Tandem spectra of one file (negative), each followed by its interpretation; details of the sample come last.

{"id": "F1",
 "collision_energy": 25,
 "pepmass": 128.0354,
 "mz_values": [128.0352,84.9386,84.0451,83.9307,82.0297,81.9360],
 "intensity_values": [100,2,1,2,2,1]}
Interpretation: Ion formula C5H6NO3-; adduct and structure open.

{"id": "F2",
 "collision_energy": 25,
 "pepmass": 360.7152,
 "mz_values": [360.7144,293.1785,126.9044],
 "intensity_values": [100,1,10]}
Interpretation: Likely inorganic or metal-containing ion. A better scan would help confirm this.

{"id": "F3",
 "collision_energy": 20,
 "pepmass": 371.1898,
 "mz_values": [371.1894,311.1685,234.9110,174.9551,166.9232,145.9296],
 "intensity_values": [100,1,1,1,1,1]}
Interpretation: Ion formula C19H31O5S-; adduct and structure open. A better scan would help confirm this.

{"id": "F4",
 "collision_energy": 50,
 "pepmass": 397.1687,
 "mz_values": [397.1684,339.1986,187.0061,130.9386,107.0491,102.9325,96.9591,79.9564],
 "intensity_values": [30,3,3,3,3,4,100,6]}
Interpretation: Formula candidates: C20H29O6S- (score 0.32, explains 68%). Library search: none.

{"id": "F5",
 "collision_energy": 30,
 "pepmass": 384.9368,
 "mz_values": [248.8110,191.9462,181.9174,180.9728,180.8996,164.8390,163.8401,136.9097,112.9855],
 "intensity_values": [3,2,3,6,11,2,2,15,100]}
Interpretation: Likely salt cluster ion: C6O6F9Na2-.

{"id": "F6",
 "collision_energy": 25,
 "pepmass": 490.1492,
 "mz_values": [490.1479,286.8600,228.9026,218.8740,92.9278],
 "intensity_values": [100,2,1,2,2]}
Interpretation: Likely copper adduct ion: CuC15H38NO10Cl-.

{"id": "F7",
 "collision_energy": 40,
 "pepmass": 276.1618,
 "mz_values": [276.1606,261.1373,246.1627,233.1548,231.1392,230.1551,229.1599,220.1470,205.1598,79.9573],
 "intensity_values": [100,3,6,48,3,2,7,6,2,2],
 "ion": ["precursor","","","C15H21O2- loss of HNCO","C15H19O2- loss of CH3NO","C15H20NO- loss of CH2O2","","C14H20O2-•","C14H21O- (*c1cc(C(C)(C)C)c(O)c(C(C)(C)C)c1)",""]}
Interpretation: [M-H]- of C16H23NO3, probably 2,6-ditert-butyl-4-[(E)-2-nitroethenyl]phenol, CC(C)(C)c1cc(C=C[N+](=O)[O-])cc(C(C)(C)C)c1O. Likely class: Benzene and substituted derivatives.
Chance of each structure for C16H23NO3 [M-H]-: 2,6-ditert-butyl-4-[(E)-2-nitroethenyl]phenol, CC(C)(C)c1cc(C=C[N+](=O)[O-])cc(C(C)(C)C)c1O: 73%; other: 27%

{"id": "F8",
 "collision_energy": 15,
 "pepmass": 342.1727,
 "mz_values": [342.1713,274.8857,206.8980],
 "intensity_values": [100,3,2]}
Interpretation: Ion formula C20H24NO4-; adduct and structure open. A better scan would help confirm this.

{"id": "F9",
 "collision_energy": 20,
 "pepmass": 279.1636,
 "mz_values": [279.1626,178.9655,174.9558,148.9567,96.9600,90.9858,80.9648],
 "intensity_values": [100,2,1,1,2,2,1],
 "ion": ["precursor","","","","HO4S- loss of C13H26","C2H3O2S- loss of C11H24O2","HO3S- loss of C13H26O"]}
Interpretation: Ion formula C13H27O4S-; adduct and structure open. Likely class: Organic sulfuric acids and derivatives. A better scan would help confirm this.

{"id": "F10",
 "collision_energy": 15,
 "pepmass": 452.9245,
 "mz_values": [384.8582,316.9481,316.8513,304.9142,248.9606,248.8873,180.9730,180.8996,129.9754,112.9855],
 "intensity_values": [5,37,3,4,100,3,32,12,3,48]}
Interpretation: Likely inorganic or metal-containing ion.

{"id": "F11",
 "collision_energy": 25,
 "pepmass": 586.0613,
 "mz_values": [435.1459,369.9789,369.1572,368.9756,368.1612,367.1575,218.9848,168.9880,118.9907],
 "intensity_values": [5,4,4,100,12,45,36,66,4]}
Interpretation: Likely inorganic or metal-containing ion.

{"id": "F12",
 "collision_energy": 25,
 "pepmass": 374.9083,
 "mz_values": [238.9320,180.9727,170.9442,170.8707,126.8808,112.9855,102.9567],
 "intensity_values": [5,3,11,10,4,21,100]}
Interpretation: Likely inorganic or metal-containing ion. A better scan would help confirm this.

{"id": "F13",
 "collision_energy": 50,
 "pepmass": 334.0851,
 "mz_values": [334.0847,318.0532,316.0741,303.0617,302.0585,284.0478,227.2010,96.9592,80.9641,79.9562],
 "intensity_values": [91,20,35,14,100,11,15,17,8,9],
 "ion": ["precursor","C16H13ClNO4- loss of CH4","C17H15ClNO3- loss of H2O","","C16H13ClNO3- loss of CH4O","C16H11ClNO2- loss of CH6O2","","","",""]}
Interpretation: C17H17ClNO4-; most likely C17H18ClNO4 as [M-H]-. No structure assigned.

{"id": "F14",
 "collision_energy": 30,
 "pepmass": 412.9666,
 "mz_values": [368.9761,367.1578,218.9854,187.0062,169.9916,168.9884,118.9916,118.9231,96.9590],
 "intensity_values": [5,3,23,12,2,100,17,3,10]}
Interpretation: Likely inorganic or metal-containing ion. A better scan would help confirm this.

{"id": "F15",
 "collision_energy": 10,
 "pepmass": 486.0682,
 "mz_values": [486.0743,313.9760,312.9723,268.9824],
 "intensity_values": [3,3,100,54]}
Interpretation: Likely inorganic or metal-containing ion.

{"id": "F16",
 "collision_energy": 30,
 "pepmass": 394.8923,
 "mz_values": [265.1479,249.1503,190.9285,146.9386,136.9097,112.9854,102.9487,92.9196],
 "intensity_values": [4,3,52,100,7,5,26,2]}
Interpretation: Likely inorganic or metal-containing ion.

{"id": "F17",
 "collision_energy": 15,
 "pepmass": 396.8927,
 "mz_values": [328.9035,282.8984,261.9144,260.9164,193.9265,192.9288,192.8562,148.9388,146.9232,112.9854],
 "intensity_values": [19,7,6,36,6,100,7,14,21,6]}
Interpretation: Likely inorganic or metal-containing ion.

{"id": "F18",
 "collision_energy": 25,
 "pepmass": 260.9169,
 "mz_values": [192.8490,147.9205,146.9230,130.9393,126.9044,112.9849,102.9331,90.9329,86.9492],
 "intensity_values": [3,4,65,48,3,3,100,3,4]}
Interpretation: Likely inorganic or metal-containing ion.

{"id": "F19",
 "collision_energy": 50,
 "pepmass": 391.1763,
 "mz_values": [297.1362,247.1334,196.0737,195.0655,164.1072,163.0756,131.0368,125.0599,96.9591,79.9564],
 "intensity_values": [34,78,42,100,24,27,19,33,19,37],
 "ion": ["C15H21O6- loss of C6H6O","C15H19O3- loss of C6H8O4","C10H12O4-•","C10H11O4- loss of C11H16O3","","C10H11O2-","","C7H9O2-","",""]}
Interpretation: Best ion formula, uncertain: C21H27O7-.

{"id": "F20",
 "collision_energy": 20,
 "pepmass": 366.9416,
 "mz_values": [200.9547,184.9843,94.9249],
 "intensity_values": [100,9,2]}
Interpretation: Likely inorganic or metal-containing ion.

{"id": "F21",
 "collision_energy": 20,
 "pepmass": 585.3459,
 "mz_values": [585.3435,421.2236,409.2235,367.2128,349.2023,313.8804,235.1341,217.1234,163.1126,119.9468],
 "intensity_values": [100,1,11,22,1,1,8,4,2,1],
 "ion": ["precursor","C23H33O7- loss of C11H16O","C22H33O7- loss of C12H16O","C20H31O6-","C20H29O5-","","C14H19O3-","C14H17O2-","C11H15O-",""]}
Interpretation: C34H49O8-; most likely C34H50O8 as [M-H]-. No structure assigned.
Chance of each structure for C34H50O8 [M-H]-: Cc1cc(CCC(=O)OCCOCCOCCOC(=O)CCc2cc(C)c(O)c(C(C)(C)C)c2)cc(C(C)(C)C)c1O: 24%; CCCCc1cc(CCC(=O)OCCOCCOCCOC(=O)CCc2cc(C)c(O)c(CCCC)c2)cc(C)c1O: 10%; Cc1cc(CCC(=O)OCCOCCOCCOC(=O)CCc2cc(C)c(O)c(CC(C)C)c2)cc(CC(C)C)c1O: 3%; other: 63%

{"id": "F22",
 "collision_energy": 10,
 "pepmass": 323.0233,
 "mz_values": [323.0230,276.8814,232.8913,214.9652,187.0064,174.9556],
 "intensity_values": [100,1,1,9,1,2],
 "ion": ["precursor","","","","C7H7O4S- loss of C7H4O3",""]}
Interpretation: C14H11O7S-; most likely C14H12O7S as [M-H]-. No structure assigned. A better scan would help confirm this.

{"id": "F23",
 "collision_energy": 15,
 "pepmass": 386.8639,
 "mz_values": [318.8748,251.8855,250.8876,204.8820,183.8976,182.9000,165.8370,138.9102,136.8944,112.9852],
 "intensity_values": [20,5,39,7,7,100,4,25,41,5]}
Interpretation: Likely inorganic or metal-containing ion.

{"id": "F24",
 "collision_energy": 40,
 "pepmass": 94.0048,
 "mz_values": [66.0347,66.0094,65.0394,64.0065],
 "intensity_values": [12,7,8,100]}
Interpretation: C3N3O-; most likely C3HN3O as [M-H]-. No structure assigned.

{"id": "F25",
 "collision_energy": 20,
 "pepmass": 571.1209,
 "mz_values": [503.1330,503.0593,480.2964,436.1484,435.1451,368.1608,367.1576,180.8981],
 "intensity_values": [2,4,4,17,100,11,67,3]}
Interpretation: No confident formula. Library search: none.

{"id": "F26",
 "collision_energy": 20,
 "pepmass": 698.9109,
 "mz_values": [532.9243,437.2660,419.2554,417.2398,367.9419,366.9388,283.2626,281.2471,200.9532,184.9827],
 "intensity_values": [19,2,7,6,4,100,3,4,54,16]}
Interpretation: Likely inorganic or metal-containing ion.

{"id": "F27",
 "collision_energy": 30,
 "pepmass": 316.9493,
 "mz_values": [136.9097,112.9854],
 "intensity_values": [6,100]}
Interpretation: Likely inorganic or metal-containing ion.

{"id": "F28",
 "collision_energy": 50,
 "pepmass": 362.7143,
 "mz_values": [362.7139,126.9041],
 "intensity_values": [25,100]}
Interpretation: Likely inorganic or metal-containing ion. A better scan would help confirm this.

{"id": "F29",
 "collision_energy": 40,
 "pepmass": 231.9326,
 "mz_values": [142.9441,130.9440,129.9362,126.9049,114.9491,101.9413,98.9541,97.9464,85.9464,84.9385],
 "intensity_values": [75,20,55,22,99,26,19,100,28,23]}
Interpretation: Likely inorganic or metal-containing ion. A better scan would help confirm this.

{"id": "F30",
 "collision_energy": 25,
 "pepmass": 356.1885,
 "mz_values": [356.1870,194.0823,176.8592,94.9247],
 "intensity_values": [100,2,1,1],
 "ion": ["precursor","C10H12NO3- loss of C11H14O","",""]}
Interpretation: Best ion formula, uncertain: C21H26NO4-.

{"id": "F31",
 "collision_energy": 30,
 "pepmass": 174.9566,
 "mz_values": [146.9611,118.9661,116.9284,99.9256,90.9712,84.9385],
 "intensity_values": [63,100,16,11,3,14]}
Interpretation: Likely calcium adduct ion: CaC3H3O6-.

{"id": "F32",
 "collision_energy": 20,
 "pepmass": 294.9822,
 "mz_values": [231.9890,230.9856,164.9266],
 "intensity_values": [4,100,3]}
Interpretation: Likely inorganic or metal-containing ion.

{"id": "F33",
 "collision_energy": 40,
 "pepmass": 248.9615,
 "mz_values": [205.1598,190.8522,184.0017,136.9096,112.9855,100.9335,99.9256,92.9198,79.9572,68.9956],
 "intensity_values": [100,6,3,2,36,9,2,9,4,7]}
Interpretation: Likely inorganic or metal-containing ion. A better scan would help confirm this.

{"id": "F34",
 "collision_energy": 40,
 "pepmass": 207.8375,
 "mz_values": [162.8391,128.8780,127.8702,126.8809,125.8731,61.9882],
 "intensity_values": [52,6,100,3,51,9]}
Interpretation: Likely inorganic or metal-containing ion.

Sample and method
Source given for the study: Homo sapiens
Project: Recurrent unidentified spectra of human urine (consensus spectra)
